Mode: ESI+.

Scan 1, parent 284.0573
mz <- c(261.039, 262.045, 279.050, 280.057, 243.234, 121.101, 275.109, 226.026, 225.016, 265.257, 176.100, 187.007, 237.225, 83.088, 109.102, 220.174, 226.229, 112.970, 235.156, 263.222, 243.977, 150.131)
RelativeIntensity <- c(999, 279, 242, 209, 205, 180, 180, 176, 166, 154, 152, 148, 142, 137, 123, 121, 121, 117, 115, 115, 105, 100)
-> Low-mass fragments fit 121.101 C9H13+, 109.102 C8H13+. Observed at 3.1 min.

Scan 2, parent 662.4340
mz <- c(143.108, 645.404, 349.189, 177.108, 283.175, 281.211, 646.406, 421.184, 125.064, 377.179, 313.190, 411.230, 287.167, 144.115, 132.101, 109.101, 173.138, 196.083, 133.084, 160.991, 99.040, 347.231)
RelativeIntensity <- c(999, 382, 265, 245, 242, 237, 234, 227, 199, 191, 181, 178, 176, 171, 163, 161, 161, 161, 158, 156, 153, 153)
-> Tentative composition C30H64NO14+. The call may need more than this one scan. Observed at 4.4 min.

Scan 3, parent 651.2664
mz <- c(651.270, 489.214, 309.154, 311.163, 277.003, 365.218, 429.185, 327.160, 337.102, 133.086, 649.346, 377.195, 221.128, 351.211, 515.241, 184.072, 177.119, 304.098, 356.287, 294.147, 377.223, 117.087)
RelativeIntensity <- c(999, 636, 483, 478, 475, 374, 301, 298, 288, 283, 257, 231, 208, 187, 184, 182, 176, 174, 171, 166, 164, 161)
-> Mass differences fit C6H10O5 to 489.214, C12H20O10 to 327.160. Observed at 4.5 min.

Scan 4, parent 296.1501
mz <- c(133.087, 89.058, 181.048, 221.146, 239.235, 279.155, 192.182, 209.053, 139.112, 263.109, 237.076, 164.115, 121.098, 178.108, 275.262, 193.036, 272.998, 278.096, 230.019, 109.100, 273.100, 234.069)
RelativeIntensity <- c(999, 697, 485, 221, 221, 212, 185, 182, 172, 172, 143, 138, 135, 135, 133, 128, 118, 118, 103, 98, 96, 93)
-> Mass differences fit C3H9N to 237.076. Low-mass fragments fit 139.112 C9H15O+. Observed at 2.8 min.

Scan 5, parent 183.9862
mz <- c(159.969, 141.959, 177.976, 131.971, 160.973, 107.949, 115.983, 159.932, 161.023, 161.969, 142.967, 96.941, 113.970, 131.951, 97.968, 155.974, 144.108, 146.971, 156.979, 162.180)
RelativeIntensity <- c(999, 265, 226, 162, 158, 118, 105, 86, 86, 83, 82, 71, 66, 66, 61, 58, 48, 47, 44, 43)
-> Reads as inorganic or metal-containing ion. (p = 0.80). Observed at 4.2 min.

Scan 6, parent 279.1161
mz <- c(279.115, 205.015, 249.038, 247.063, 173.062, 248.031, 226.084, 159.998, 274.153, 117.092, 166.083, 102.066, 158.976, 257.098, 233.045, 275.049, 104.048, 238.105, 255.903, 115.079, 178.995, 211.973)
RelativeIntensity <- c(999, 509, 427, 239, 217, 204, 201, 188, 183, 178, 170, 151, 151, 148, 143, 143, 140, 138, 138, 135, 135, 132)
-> Unknown. Observed at 2.8 min.

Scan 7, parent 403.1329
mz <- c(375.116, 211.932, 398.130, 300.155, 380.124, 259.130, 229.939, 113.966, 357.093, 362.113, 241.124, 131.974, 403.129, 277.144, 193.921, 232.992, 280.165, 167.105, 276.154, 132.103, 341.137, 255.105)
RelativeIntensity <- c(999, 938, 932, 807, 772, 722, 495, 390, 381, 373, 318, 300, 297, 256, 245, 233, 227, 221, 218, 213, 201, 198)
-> Mass differences fit C2H6O to 357.093. Low-mass fragments fit 132.103 C6H14NO2+. Observed at 5.4 min.

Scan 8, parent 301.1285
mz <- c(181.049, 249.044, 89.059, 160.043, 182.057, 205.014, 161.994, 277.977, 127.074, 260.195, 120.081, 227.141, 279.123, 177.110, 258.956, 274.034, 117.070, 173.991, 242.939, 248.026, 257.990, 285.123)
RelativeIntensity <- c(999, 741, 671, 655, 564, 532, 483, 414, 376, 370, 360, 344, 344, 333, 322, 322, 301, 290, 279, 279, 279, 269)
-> Low-mass fragments fit 120.081 C8H10N+, 117.070 C9H9+, 89.059 C4H9O2+. Possible markers: 120.081 (phenylalanine immonium), 89.059 (polyethylene glycol unit). Observed at 2.9 min.

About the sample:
Sample origin: Homo sapiens
Instrument: maXis
Preparation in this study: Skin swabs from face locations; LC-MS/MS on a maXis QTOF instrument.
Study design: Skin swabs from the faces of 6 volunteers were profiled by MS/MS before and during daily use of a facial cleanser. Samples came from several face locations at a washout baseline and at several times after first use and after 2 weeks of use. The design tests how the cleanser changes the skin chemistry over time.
Run details: material: facial skin swab; treatment: Colgate facial cleanser; time: day 14, 88 hours after use
Dataset: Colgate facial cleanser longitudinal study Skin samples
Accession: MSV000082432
